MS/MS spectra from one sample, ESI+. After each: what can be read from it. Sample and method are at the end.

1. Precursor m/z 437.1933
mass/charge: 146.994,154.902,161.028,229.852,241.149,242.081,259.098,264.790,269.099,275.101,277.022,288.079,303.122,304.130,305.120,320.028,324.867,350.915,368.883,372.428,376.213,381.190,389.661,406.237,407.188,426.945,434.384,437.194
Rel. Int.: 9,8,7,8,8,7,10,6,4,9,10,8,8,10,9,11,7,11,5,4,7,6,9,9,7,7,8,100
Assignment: Ion formula probably C24H30NaO6+. A better scan would help confirm this. Retention 5.4 min.

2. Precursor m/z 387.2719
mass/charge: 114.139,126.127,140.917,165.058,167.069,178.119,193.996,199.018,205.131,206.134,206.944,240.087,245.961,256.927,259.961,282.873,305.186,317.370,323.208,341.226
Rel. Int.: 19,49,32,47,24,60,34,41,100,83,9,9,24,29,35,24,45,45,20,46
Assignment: Ion formula probably C20H36N4NaO2+. A better scan would help confirm this. Retention 4.0 min.

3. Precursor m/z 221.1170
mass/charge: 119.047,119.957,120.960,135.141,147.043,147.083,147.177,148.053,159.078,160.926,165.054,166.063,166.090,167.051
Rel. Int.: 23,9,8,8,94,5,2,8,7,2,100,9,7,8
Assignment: C13H17O3+; most likely C13H16O3 as [M+H]+. No structure assigned. Estimated probability 0.83. Retention 5.3 min.
Peaks: 147.043 C9H7O2+ (loss of C4H10O) | 165.054 C9H9O3+ (loss of C4H8)

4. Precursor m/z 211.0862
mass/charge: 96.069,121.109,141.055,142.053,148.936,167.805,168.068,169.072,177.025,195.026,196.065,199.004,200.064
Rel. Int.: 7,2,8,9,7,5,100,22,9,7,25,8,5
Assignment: C13H11N2O+; most likely C13H10N2O as [M+H]+. No structure assigned. A better scan would help confirm this. Estimated probability 0.91. Retention 5.4 min.
Structure candidates for C13H10N2O [M+H]+, most likely first: 2-Methoxyphenazine, COc1ccc2nc3ccccc3nc2c1, p=16% | methoxy-PEPy, COc1cncc(C#Cc2ccccn2)c1, p=4% | not listed, p=80%

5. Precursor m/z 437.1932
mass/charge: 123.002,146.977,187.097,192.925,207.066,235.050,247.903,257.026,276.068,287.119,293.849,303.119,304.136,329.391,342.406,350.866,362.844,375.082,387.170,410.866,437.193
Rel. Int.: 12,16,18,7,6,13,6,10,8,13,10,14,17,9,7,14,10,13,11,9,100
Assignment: Ion formula probably C24H30NaO6+. A better scan would help confirm this. Retention 5.3 min.

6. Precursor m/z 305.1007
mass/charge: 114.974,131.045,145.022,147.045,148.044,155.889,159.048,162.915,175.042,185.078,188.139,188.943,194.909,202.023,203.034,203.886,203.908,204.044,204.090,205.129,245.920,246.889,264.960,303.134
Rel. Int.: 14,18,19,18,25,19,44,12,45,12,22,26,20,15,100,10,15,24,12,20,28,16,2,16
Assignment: C16H17O6+; most likely C16H16O6 as [M+H]+. No structure assigned. Some main peaks are unassigned, so the spectrum may be mixed. Retention 4.1 min.

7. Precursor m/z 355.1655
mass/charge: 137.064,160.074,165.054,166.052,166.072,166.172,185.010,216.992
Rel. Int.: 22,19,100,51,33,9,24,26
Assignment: [M+H]+ of C20H22N2O4; a weak lead is COc1ccc(C(=O)N2CC3CC(C2)c2cccc(=O)n2C3)cc1OC or something close to it. Estimated probability 0.63. Retention 3.8 min.
Peaks: 165.054 C9H9O3+ | 166.052 C8H8NO3+
Structure candidates for C20H22N2O4 [M+H]+, most likely first: COc1ccc(C(=O)N2CC3CC(C2)c2cccc(=O)n2C3)cc1OC, p=30% | COc1cc(OC)cc(C(=O)N2CC3CC(C2)c2cccc(=O)n2C3)c1, p=4% | not listed, p=66%

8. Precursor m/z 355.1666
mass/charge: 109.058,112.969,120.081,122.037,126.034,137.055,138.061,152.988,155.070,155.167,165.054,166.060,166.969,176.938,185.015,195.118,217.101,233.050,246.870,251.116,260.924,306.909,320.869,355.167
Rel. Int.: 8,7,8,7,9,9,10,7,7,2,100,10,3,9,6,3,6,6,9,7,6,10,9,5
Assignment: C20H23N2O4+; most likely C20H22N2O4 as [M+H]+. No structure assigned. Estimated probability 0.87. Retention 3.2 min.
Peaks: 120.081 C8H10N+ | 137.055 C3H9N2O4+ | 155.070 C8H11O3+ | 165.054 C9H9O3+ | 217.101 C17H13+ | 355.167 C20H23N2O4+ (precursor)
Structure candidates for C20H22N2O4 [M+H]+, most likely first: COc1ccc(C(=O)N2CC3CC(C2)c2cccc(=O)n2C3)cc1OC, p=30% | not listed, p=70%

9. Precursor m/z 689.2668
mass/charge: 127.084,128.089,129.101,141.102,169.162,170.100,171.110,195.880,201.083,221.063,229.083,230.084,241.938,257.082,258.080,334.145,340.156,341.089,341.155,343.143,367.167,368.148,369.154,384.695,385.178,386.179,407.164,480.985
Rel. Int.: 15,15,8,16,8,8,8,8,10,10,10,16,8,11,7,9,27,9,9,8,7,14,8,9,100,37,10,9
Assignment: No confident formula. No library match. Retention 4.2 min.

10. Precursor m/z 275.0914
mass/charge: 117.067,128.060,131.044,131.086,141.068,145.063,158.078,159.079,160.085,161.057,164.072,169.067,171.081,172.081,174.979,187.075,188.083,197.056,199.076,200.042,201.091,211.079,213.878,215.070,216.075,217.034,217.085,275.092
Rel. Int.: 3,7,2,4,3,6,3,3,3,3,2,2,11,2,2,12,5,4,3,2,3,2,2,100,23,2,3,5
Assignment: C15H15O5+; most likely C15H14O5 as [M+H]+. No structure assigned. Estimated probability 0.76. Retention 4.6 min.
Peaks: 171.081 C12H11O+ | 187.075 C12H11O2+ (loss of C3H4O3) | 215.070 C13H11O3+ (loss of C2H4O2) | 275.092 C15H15O5+ (precursor)

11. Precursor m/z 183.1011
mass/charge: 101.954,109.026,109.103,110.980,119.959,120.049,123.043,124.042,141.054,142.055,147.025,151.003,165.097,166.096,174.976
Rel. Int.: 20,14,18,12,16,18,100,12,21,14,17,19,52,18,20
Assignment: C10H15O3+; most likely C10H14O3 as [M+H]+. No structure assigned. Some main peaks are unassigned, so the spectrum may be mixed. Retention 4.7 min.

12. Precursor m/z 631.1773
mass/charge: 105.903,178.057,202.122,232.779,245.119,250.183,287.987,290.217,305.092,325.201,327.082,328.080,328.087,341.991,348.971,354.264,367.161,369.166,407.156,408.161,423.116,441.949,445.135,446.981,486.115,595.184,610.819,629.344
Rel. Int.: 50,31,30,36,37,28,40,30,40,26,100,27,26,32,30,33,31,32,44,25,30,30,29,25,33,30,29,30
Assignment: The ion is C32H32NaO12+. This ion alone may not settle the call. Retention 4.1 min.

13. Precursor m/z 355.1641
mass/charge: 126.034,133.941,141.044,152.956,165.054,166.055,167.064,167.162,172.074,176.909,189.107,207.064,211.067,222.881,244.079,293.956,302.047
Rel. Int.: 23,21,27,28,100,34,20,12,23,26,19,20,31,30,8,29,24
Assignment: C20H23N2O4+; most likely C20H22N2O4 as [M+H]+. No structure assigned. Some main peaks are unassigned, so the spectrum may be mixed. Retention 3.2 min.

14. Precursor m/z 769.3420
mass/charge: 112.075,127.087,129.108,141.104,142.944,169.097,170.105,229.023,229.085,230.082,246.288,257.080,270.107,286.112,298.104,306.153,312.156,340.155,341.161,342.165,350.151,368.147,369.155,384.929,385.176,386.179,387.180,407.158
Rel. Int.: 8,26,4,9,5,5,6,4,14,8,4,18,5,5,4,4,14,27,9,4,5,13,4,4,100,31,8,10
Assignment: [2M+H]+ of C21H24N2O5; a weak lead is Cc1c(OCC(=O)N2CCC(C(N)=O)CC2)ccc2c3c(c(=O)oc12)CCC3 or something close to it. This ion alone may not settle the call. Estimated probability 0.58. Retention 4.2 min.
Peaks: 112.075 C6H10NO+ | 127.087 C6H11N2O+ | 141.104 C7H13N2O+ | 169.097 C8H13N2O2+ | 230.082 C13H12NO3+ | 286.112 C9H20NO9+ | 298.104 C12H16N3O6+ | 312.156 C14H22N3O5+ | 342.165 C15H24N3O6+

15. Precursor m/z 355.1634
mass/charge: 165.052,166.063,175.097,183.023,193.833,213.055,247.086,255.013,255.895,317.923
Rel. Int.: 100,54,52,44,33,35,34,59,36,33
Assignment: [M+Na]+ of C18H24N2O4; best candidate, uncertain: Isoxaben, CCC(C)(CC)c1cc(NC(=O)c2c(OC)cccc2OC)on1. Class: Benzene and substituted derivatives. Estimated probability 0.68. Retention 3.1 min.
Peaks: 165.052 C7H10NaO3+ | 166.063 C10H9NNa+ | 175.097 C8H15O4+
Structure candidates for C18H24N2O4 [M+Na]+, most likely first: Isoxaben, CCC(C)(CC)c1cc(NC(=O)c2c(OC)cccc2OC)on1, p=68% | not listed, p=32%

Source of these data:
Acquired on: maXis
Preparation in this study: Compounds diluted from 10 mM DMSO stock to 10 µM in methanol; Kinetex C18 column, 7 min water-acetonitrile gradient with 0.1% formic acid; maXis qTOF, positive ESI, data-dependent MS/MS.
Run type: standard
Method: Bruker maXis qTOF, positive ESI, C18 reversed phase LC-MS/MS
Material: natural product library compound MLS000697723
Data set: NIH Natural Products Library
